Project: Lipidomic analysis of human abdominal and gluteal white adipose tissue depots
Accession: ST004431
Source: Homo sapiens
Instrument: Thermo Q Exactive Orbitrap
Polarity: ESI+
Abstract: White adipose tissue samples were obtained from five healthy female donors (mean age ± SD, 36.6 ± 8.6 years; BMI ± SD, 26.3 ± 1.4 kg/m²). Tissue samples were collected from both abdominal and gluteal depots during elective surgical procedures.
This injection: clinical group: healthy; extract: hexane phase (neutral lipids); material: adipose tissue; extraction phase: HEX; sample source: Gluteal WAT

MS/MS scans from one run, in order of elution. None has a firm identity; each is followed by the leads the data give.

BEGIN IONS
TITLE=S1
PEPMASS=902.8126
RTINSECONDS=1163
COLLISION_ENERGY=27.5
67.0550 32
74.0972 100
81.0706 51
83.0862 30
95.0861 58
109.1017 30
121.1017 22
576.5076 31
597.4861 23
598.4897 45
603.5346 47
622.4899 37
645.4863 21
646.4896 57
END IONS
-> Small ions: 109.1017 C8H13+, 95.0861 C7H11+, 83.0862 C6H11+, 81.0706 C6H9+, 74.0972 C4H12N+, 67.0550 C5H7+. No confident formula. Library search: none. The spectrum may be mixed.

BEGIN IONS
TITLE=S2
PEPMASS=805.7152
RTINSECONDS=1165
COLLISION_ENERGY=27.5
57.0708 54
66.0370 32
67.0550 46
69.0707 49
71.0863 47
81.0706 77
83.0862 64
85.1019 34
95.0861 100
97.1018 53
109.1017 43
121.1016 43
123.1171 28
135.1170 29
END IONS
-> Small ions: 109.1017 C8H13+, 97.1018 C7H13+, 95.0861 C7H11+, 85.1019 C6H13+, 83.0862 C6H11+, 81.0706 C6H9+, 71.0863 C5H11+, 69.0707 C5H9+, 67.0550 C5H7+, 57.0708 C4H9+. No confident formula. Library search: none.

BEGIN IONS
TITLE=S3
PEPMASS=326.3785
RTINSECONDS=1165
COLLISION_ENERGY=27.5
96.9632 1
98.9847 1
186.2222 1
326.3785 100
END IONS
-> Best ion formula, uncertain: C22H48N+.

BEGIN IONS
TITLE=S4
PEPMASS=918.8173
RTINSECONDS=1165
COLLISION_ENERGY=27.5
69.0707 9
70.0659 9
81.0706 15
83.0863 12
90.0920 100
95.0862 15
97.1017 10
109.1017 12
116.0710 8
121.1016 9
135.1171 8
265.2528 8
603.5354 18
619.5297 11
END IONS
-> Small ions: 116.0710 C5H10NO2+, 109.1017 C8H13+, 97.1017 C7H13+, 95.0862 C7H11+, 90.0920 C4H12NO+, 83.0863 C6H11+, 81.0706 C6H9+, 70.0659 C4H8N+, 69.0707 C5H9+. No confident formula. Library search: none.

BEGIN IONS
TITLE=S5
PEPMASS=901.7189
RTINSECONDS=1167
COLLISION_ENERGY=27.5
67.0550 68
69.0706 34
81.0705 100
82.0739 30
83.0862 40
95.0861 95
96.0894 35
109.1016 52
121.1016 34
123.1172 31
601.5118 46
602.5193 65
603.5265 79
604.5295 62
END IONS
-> Small ions: 109.1016 C8H13+, 95.0861 C7H11+, 83.0862 C6H11+, 81.0705 C6H9+, 69.0706 C5H9+, 67.0550 C5H7+. No confident formula. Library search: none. The spectrum may be mixed.

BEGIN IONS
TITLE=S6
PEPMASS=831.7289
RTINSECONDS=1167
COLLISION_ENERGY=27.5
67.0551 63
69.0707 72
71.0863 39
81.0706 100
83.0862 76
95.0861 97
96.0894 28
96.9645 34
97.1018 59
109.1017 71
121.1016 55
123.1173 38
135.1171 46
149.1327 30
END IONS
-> Small ions: 109.1017 C8H13+, 97.1018 C7H13+, 95.0861 C7H11+, 83.0862 C6H11+, 81.0706 C6H9+, 71.0863 C5H11+, 69.0707 C5H9+, 67.0551 C5H7+. No confident formula. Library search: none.

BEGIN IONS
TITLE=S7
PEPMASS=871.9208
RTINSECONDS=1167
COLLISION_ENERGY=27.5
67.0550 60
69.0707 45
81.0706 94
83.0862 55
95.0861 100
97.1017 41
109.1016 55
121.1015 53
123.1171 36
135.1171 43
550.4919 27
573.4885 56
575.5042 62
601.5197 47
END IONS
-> Small ions: 109.1016 C8H13+, 97.1017 C7H13+, 95.0861 C7H11+, 83.0862 C6H11+, 81.0706 C6H9+, 69.0707 C5H9+, 67.0550 C5H7+. No confident formula. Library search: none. The spectrum may be mixed.

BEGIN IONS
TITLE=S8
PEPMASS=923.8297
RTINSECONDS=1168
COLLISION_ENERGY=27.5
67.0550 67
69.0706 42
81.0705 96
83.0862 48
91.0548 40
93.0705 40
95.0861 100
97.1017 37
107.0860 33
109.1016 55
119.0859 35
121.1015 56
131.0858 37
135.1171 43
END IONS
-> Small ions: 131.0858 C10H11+, 119.0859 C9H11+, 109.1016 C8H13+, 107.0860 C8H11+, 97.1017 C7H13+, 95.0861 C7H11+, 93.0705 C7H9+, 91.0548 C7H7+, 83.0862 C6H11+, 81.0705 C6H9+, 69.0706 C5H9+, 67.0550 C5H7+. Commonly read as 91.0548 (benzyl or tropylium), though other structures fit. No confident formula. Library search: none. The spectrum may be mixed.

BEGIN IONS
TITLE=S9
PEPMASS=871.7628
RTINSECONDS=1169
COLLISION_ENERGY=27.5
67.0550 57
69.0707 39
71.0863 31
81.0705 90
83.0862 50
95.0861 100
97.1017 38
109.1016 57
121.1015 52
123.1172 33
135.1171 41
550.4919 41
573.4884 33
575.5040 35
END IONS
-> Best ion formula, uncertain: C55H100NO6+.

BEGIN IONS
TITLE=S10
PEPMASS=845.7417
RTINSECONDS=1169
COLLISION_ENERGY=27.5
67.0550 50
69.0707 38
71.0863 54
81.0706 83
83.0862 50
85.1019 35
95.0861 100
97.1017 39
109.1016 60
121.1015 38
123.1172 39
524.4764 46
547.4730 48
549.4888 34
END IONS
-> Best ion formula, uncertain: C53H98NO6+.

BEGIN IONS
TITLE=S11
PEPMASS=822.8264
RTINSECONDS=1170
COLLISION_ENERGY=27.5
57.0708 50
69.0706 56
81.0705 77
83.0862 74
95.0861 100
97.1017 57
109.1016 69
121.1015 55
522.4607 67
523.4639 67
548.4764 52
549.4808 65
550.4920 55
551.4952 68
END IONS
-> Small ions: 109.1016 C8H13+, 97.1017 C7H13+, 95.0861 C7H11+, 83.0862 C6H11+, 81.0705 C6H9+, 69.0706 C5H9+, 57.0708 C4H9+. No confident formula. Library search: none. The spectrum may be mixed.

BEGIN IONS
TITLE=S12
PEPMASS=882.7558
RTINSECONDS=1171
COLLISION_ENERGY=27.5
67.0551 60 C5H7+
69.0707 44 C5H9+
81.0706 89 C6H9+
83.0862 53 C6H11+
95.0861 100 C7H11+
97.1017 43 C7H13+
107.0860 25 C8H11+
109.1016 59 C8H13+
121.1015 49
123.1172 29
135.1171 44
599.5040 26
600.5076 60
882.7634 43 C56H100NO6+ precursor
END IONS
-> C56H100NO6+; most likely C56H96O6 as [M+NH4]+. No structure assigned. Class: Glycerolipids.

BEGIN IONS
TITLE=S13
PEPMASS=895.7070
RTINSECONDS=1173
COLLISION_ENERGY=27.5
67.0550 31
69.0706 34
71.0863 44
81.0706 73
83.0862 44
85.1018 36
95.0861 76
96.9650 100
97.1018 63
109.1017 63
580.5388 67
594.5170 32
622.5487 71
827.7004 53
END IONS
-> Small ions: 109.1017 C8H13+, 97.1018 C7H13+, 95.0861 C7H11+, 85.1018 C6H13+, 83.0862 C6H11+, 81.0706 C6H9+, 71.0863 C5H11+, 69.0706 C5H9+, 67.0550 C5H7+. No confident formula. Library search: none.

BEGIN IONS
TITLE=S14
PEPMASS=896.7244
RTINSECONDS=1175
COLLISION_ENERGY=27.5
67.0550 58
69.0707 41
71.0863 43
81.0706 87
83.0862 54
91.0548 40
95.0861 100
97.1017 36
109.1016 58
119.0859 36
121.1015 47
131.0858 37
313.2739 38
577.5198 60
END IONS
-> Small ions: 131.0858 C10H11+, 119.0859 C9H11+, 109.1016 C8H13+, 97.1017 C7H13+, 95.0861 C7H11+, 91.0548 C7H7+, 83.0862 C6H11+, 81.0706 C6H9+, 71.0863 C5H11+, 69.0707 C5H9+, 67.0550 C5H7+. Commonly read as 91.0548 (benzyl or tropylium), though other structures fit. No confident formula. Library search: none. The spectrum may be mixed.

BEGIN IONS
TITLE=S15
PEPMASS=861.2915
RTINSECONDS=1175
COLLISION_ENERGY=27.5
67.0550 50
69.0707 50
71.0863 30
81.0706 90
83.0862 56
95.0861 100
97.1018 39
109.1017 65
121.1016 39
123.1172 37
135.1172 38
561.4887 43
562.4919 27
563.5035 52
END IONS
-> Small ions: 109.1017 C8H13+, 97.1018 C7H13+, 95.0861 C7H11+, 83.0862 C6H11+, 81.0706 C6H9+, 71.0863 C5H11+, 69.0707 C5H9+, 67.0550 C5H7+. No confident formula. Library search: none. The spectrum may be mixed.

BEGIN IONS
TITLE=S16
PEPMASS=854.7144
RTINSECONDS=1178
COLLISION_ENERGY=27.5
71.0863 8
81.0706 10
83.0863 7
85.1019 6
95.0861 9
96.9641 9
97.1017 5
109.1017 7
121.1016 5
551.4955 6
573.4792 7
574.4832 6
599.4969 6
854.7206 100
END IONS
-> Small ions: 109.1017 C8H13+, 97.1017 C7H13+, 95.0861 C7H11+, 85.1019 C6H13+, 83.0863 C6H11+, 81.0706 C6H9+, 71.0863 C5H11+. No confident formula. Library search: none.

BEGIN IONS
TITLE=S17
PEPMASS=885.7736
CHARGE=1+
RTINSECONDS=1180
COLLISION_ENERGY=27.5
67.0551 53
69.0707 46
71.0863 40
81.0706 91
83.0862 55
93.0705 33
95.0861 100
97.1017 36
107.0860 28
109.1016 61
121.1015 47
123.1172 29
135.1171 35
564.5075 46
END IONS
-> Best ion formula, uncertain: C56H102NO6+.

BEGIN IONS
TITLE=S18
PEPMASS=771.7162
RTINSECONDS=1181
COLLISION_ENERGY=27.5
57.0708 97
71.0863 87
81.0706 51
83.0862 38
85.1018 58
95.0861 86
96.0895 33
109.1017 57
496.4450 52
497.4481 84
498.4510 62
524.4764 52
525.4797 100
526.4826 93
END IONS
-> Small ions: 109.1017 C8H13+, 95.0861 C7H11+, 85.1018 C6H13+, 83.0862 C6H11+, 81.0706 C6H9+, 71.0863 C5H11+, 57.0708 C4H9+. No confident formula. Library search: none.

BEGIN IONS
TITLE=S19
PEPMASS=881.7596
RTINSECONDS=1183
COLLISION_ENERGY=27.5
67.0550 57 C5H7+
69.0707 48 C5H9+
81.0706 90 C6H9+
83.0862 56 C6H11+
95.0861 100 C7H11+
97.1017 47 C7H13+
109.1016 63 C8H13+
121.1015 61
123.1171 31
135.1171 59
149.1327 33
261.2216 75 C18H29O+
339.2896 38
599.5042 70 C39H67O4+
END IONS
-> Best ion formula, uncertain: C57H101O6+.

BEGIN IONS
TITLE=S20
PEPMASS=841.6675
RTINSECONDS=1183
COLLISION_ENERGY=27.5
67.0551 34 C5H7+
71.0862 24 C5H11+
81.0707 51 C6H9+
83.0862 26 C6H11+
90.0919 69
95.0861 51 C7H11+
96.9635 30
109.1016 36 C8H13+
135.1172 27
269.2270 32 C20H29+
287.2370 40
495.4417 24 C31H59O4+
537.4824 31 C36H66K+
773.6633 100
END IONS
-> The ion is C51H94KO6+. Class: Glycerolipids. Another ion of the same compound would help confirm this.

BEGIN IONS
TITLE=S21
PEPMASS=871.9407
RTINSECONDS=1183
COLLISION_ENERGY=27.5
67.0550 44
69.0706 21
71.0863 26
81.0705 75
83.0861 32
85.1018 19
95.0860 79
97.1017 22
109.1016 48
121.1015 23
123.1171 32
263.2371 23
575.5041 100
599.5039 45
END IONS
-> Small ions: 109.1016 C8H13+, 97.1017 C7H13+, 95.0860 C7H11+, 85.1018 C6H13+, 83.0861 C6H11+, 81.0705 C6H9+, 71.0863 C5H11+, 69.0706 C5H9+, 67.0550 C5H7+. No confident formula. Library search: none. The spectrum may be mixed.

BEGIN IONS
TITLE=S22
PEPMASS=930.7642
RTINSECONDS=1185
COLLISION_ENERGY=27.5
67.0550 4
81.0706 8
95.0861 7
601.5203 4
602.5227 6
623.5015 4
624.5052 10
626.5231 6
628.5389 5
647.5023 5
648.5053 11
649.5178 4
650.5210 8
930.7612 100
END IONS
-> Best ion formula, uncertain: C59H102NaO6+. The selected precursor is its M+1 isotope peak.

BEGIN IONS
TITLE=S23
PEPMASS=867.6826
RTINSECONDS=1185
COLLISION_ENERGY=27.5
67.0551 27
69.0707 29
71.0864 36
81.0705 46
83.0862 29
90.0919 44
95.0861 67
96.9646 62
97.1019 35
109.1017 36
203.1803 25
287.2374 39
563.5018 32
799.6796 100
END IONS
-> Small ions: 109.1017 C8H13+, 97.1019 C7H13+, 95.0861 C7H11+, 90.0919 C4H12NO+, 83.0862 C6H11+, 81.0705 C6H9+, 71.0864 C5H11+, 69.0707 C5H9+, 67.0551 C5H7+. No confident formula. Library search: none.

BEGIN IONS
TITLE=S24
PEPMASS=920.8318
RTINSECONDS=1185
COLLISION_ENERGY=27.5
67.0550 34 C5H7+
69.0707 40 C5H9+
71.0863 32 C5H11+
81.0706 63 C6H9+
83.0862 47 C6H11+
95.0861 81 C7H11+
97.1018 42 C7H13+
109.1017 50 C8H13+
121.1015 32
603.5352 35
605.5515 87 C39H73O4+
619.5304 39 C39H71O5+
621.5460 35 C39H73O5+
852.7139 100
END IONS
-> Best ion formula, uncertain: C57H110NO7+. Class: Glycerolipids.

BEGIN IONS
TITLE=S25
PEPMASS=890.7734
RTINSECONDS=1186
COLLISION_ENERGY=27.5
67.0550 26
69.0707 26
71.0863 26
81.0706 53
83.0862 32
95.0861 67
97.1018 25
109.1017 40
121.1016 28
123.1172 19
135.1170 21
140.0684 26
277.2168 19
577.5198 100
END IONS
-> Best ion formula, uncertain: C55H102NO7+.

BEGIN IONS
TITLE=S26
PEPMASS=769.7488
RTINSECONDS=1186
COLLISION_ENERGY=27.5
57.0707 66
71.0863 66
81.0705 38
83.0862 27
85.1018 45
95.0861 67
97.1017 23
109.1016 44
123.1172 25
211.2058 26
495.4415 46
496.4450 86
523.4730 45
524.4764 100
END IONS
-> Small ions: 109.1016 C8H13+, 97.1017 C7H13+, 95.0861 C7H11+, 85.1018 C6H13+, 83.0862 C6H11+, 81.0705 C6H9+, 71.0863 C5H11+, 57.0707 C4H9+. No confident formula. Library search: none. The spectrum may be mixed.

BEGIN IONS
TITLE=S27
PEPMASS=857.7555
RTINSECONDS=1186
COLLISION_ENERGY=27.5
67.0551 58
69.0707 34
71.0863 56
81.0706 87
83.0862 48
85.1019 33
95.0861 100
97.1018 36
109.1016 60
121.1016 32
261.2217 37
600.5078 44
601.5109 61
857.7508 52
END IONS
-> Small ions: 109.1016 C8H13+, 97.1018 C7H13+, 95.0861 C7H11+, 85.1019 C6H13+, 83.0862 C6H11+, 81.0706 C6H9+, 71.0863 C5H11+, 69.0707 C5H9+, 67.0551 C5H7+. No confident formula. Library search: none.

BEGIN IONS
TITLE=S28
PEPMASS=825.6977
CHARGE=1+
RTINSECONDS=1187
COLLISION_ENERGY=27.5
71.0859 6 C5H11+
81.0705 8 C6H9+
83.0862 5 C6H11+
85.1018 5 C6H13+
95.0861 11 C7H11+
109.1016 7 C8H13+
123.1172 5
523.4730 13
545.4548 11 C33H62NaO4+
547.4730 16
569.4549 19 C35H62NaO4+
575.5042 9
597.4861 11 C37H66NaO4+
825.6953 100 C51H94NaO6+ precursor
END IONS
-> C51H94NaO6+; most likely C51H94O6 as [M+Na]+. No structure assigned. Class: Glycerolipids.

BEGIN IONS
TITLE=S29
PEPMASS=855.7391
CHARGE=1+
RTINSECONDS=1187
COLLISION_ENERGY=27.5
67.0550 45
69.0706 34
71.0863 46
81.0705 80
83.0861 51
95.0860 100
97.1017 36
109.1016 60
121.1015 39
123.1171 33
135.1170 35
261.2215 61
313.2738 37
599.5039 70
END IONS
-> Small ions: 109.1016 C8H13+, 97.1017 C7H13+, 95.0860 C7H11+, 83.0861 C6H11+, 81.0705 C6H9+, 71.0863 C5H11+, 69.0706 C5H9+, 67.0550 C5H7+. No confident formula. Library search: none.
